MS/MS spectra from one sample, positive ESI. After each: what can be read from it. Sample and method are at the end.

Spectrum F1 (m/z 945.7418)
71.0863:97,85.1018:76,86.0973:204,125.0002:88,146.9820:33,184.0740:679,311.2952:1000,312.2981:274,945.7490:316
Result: Best ion formula, uncertain: C56H102N2O7P+. Estimated probability 0.62. Eluted at 12.6 min.
Peaks: 945.7490 = C56H102N2O7P+ precursor; 311.2952 = C20H39O2+; 184.0740 = C5H15NO4P+; 86.0973 = C5H12N+; 85.1018 = C6H13+; 71.0863 = C5H11+

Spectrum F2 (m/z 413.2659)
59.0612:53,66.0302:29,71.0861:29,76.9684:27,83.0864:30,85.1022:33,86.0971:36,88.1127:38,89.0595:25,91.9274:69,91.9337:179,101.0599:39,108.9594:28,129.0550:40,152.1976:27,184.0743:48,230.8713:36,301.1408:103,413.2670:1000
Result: By mass alone: 89.0595 C4H9O2+, 88.1127 C5H14N+, 86.0971 C5H12N+, 85.1022 C6H13+, 83.0864 C6H11+, 71.0861 C5H11+, 59.0612 C2H7N2+. Eluted at 12.7 min.

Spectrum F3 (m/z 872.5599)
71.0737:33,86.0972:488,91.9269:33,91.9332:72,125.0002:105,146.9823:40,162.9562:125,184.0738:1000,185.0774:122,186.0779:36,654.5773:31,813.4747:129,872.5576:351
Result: Probably PC 40:6, C48H84NO8P, as [M+K]+. Another ion of the same compound would help confirm this. Estimated probability 0.81. Eluted at 12.8 min.
Peaks: 872.5576 = C48H84KNO8P+ precursor; 162.9562 = C2H5KO4P+; 86.0972 = C5H12N+

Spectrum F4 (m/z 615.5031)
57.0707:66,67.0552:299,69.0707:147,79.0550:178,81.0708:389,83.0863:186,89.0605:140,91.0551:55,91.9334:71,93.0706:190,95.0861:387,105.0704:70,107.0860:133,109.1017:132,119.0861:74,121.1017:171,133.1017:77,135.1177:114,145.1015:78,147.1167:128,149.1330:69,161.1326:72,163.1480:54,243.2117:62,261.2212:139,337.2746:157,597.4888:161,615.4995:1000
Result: C39H67O5+; most likely C39H66O5 as [M+H]+. No structure assigned. Likely class: Glycerolipids. Estimated probability 0.87. Eluted at 12.8 min.
Peaks: 615.4995 = C39H67O5+ precursor; 597.4888 = C39H65O4+ (loss of H2O); 337.2746 = C21H37O3+; 261.2212 = C18H29O+; 243.2117 = C18H27+; 163.1480 = C12H19+; 161.1326 = C12H17+; 149.1330 = C11H17+; 147.1167 = C11H15+; 145.1015 = C11H13+; 135.1177 = C10H15+; 133.1017 = C10H13+; 121.1017 = C9H13+; 119.0861 = C9H11+; 109.1017 = C8H13+; 107.0860 = C8H11+; 105.0704 = C8H9+; 95.0861 = C7H11+; 93.0706 = C7H9+; 91.0551 = C7H7+; 83.0863 = C6H11+; 81.0708 = C6H9+; 79.0550 = C6H7+; 69.0707 = C5H9+; 67.0552 = C5H7+; 57.0707 = C4H9+

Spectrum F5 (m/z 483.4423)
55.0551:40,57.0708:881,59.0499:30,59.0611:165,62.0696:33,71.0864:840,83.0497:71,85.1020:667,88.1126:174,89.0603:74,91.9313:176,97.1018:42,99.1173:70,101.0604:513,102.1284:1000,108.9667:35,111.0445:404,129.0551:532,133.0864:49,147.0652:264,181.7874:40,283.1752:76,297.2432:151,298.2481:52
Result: C30H59O4+; most likely C30H58O4 as [M+H]+. No structure assigned. Likely class: Fatty Acyls. Estimated probability 0.96. Eluted at 12.8 min.
Peaks: 297.2432 = C18H33O3+; 147.0652 = C6H11O4+; 129.0551 = C6H9O3+; 111.0445 = C6H7O2+; 101.0604 = C5H9O2+; 99.1173 = C7H15+; 97.1018 = C7H13+; 85.1020 = C6H13+; 83.0497 = C5H7O+; 71.0864 = C5H11+; 57.0708 = C4H9+; 55.0551 = C4H7+
Structure candidates for C30H58O4 [M+H]+, most likely first: bis(10-methylundecyl) hexanedioate, CC(C)CCCCCCCCCOC(=O)CCCCC(=O)OCCCCCCCCCC(C)C: 24%; didodecyl hexanedioate, CCCCCCCCCCCCOC(=O)CCCCC(=O)OCCCCCCCCCCCC: 9%; bis(2-ethyldecyl) hexanedioate, CCCCCCCCC(CC)COC(=O)CCCCC(=O)OCC(CC)CCCCCCCC: 5%; bis(2-butyloctyl) hexanedioate, CCCCCCC(CCCC)COC(=O)CCCCC(=O)OCC(CCCC)CCCCCC: 4%; other: 58%

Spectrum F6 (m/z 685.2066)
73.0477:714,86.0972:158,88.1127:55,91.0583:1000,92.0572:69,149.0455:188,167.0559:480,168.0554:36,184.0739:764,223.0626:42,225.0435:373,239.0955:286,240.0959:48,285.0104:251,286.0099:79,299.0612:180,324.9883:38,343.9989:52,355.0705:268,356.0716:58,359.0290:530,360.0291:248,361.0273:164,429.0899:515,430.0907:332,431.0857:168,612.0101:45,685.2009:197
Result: Reads as siloxane background ion. Estimated probability 0.95. Eluted at 12.9 min.

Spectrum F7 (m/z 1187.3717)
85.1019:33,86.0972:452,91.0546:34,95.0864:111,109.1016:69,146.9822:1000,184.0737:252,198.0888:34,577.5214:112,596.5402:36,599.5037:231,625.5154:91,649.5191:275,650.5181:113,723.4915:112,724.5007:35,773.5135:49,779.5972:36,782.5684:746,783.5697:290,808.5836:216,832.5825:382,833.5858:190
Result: By mass alone: 109.1016 C8H13+, 95.0864 C7H11+, 86.0972 C5H12N+. Eluted at 13.0 min.

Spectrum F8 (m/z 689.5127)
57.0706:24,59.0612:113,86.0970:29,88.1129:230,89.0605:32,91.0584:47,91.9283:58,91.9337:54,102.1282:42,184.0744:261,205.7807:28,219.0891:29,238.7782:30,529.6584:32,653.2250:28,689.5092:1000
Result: By mass alone: 102.1282 C6H16N+, 89.0605 C4H9O2+, 88.1129 C5H14N+, 86.0970 C5H12N+, 59.0612 C2H7N2+, 57.0706 C4H9+. Eluted at 13.3 min.

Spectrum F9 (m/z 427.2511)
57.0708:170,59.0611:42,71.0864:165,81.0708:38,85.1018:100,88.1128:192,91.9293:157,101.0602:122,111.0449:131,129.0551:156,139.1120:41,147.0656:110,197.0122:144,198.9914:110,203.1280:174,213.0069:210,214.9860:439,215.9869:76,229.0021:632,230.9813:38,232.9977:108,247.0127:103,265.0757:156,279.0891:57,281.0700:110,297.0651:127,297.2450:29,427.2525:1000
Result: Best ion formula, uncertain: C26H35O5+. May be an in-source fragment. Some main peaks are unassigned, so the spectrum may be mixed. Eluted at 13.3 min.

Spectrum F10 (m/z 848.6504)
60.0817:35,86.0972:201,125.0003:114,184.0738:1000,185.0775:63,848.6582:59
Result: C50H91NO7P+; most likely C50H90NO7P as [M+H]+. No structure assigned. Estimated probability 0.88. Eluted at 13.3 min.
Peaks: 848.6582 = C50H91NO7P+ precursor; 184.0738 = C5H15NO4P+; 125.0003 = C2H6O4P+; 86.0972 = C5H12N+

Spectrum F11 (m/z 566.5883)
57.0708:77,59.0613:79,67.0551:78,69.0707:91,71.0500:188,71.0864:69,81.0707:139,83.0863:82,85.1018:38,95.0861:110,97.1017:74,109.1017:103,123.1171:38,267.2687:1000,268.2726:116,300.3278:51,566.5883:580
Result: Formula candidates: C37H76NO2+ (85% of fragment height). If right, neutral C37H75NO2, [M+H]+. Assuming C37H76NO2+: fragment formulas: 300.3278 C19H42NO+, 267.2687 C18H35O+, 109.1017 C8H13+, 97.1017 C7H13+, 95.0861 C7H11+, 83.0863 C6H11+, 81.0707 C6H9+, 71.0864 C5H11+, 71.0500 C4H7O+, 69.0707 C5H9+, 67.0551 C5H7+, 57.0708 C4H9+. Eluted at 13.4 min.

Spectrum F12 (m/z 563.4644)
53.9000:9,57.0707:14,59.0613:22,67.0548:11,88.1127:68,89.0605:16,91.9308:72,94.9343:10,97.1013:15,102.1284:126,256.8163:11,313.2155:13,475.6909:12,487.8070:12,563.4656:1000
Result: Composition C33H64NaO5+; not identified further. Another ion of the same compound would help confirm this. Eluted at 13.4 min.

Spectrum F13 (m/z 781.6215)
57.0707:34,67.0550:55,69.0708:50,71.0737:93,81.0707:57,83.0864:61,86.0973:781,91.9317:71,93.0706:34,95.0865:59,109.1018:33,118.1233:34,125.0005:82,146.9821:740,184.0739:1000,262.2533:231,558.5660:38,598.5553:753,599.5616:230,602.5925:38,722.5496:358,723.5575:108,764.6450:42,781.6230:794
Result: Best ion formula, uncertain: C43H87N2NaO6P+. Estimated probability 0.75. Eluted at 13.6 min.
Peaks: 781.6230 = C43H87N2NaO6P+ precursor; 722.5496 = C40H78NNaO6P+ (loss of C3H9N); 95.0865 = C7H11+; 86.0973 = C5H12N+; 83.0864 = C6H11+; 81.0707 = C6H9+; 69.0708 = C5H9+; 67.0550 = C5H7+

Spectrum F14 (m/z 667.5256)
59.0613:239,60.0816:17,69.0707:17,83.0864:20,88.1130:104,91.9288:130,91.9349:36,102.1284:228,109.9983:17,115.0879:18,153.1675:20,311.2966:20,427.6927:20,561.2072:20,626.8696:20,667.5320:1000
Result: Best ion formula, uncertain: C41H72NaO5+. Another ion of the same compound would help confirm this. Eluted at 13.7 min.

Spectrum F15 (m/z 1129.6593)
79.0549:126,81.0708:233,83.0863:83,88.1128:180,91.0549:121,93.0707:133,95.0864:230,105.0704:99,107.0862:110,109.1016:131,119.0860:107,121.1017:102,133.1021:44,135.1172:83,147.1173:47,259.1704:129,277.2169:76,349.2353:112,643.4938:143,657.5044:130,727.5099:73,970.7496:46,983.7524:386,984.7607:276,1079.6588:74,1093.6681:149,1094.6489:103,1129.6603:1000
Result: By mass alone: 147.1173 C11H15+, 135.1172 C10H15+, 133.1021 C10H13+, 121.1017 C9H13+, 119.0860 C9H11+, 109.1016 C8H13+, 107.0862 C8H11+, 105.0704 C8H9+, 95.0864 C7H11+, 93.0707 C7H9+, 91.0549 C7H7+, 88.1128 C5H14N+, 83.0863 C6H11+, 81.0708 C6H9+, 79.0549 C6H7+. Commonly read as 91.0549 (benzyl or tropylium), though other structures fit. Eluted at 13.8 min.

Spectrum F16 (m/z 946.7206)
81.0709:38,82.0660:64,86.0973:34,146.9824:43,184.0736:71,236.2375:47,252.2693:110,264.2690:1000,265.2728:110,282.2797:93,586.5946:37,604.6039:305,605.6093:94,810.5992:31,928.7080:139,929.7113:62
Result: C52H100NO13+; most likely C52H99NO13 as [M+H]+. No structure assigned. Likely class: Sphingolipids. Estimated probability 0.86. Eluted at 13.8 min.
Peaks: 928.7080 = C52H98NO12+ (loss of H2O); 604.6039 = C40H78NO2+; 282.2797 = C18H36NO+; 264.2690 = C18H34N+; 252.2693 = C17H34N+; 236.2375 = C16H30N+; 82.0660 = C5H8N+

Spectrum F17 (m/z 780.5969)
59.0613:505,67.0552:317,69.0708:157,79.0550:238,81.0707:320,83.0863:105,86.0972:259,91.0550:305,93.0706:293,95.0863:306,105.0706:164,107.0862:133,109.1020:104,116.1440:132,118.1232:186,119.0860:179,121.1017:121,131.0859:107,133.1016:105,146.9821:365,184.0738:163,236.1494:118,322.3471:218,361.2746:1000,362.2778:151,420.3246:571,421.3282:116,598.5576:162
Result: Best ion formula, uncertain: C45H83NO7P+. This scan alone may not settle the call. Estimated probability 0.72. Eluted at 13.8 min.
Peaks: 598.5576 = C40H72NO2+; 420.3246 = C22H47NO4P+; 361.2746 = C23H37O3+; 322.3471 = C22H44N+; 184.0738 = C5H15NO4P+; 133.1016 = C10H13+; 131.0859 = C10H11+; 121.1017 = C9H13+; 119.0860 = C9H11+; 118.1232 = C6H16NO+; 116.1440 = C7H18N+; 109.1020 = C8H13+; 107.0862 = C8H11+; 105.0706 = C8H9+; 95.0863 = C7H11+; 93.0706 = C7H9+; 91.0550 = C7H7+; 86.0972 = C5H12N+; 83.0863 = C6H11+; 81.0707 = C6H9+; 79.0550 = C6H7+; 69.0708 = C5H9+; 67.0552 = C5H7+

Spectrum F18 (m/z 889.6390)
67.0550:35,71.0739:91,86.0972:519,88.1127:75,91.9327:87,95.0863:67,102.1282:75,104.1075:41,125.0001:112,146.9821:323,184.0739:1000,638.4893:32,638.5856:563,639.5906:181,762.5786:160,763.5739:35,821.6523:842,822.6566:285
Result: By mass alone: 102.1282 C6H16N+, 95.0863 C7H11+, 88.1127 C5H14N+, 86.0972 C5H12N+. Eluted at 13.8 min.

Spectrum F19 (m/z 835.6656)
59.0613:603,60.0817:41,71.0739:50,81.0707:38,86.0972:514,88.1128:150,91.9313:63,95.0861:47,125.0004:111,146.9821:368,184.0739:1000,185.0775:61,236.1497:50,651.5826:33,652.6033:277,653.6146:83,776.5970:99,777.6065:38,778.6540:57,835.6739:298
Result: Best ion formula, uncertain: C47H93N2NaO6P+. Estimated probability 0.69. Eluted at 13.9 min.
Peaks: 835.6739 = C47H93N2NaO6P+ precursor; 776.5970 = C44H84NNaO6P+ (loss of C3H9N); 95.0861 = C7H11+; 88.1128 = C5H14N+; 86.0972 = C5H12N+; 60.0817 = C3H10N+; 59.0613 = C2H7N2+

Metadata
Sample origin: Homo sapiens
Mass spectrometer: Q-Exactive
Preparation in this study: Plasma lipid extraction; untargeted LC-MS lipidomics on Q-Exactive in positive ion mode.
Method: positive mode LC-MS, Q-Exactive
Clinical group: normal control
Material: plasma
Data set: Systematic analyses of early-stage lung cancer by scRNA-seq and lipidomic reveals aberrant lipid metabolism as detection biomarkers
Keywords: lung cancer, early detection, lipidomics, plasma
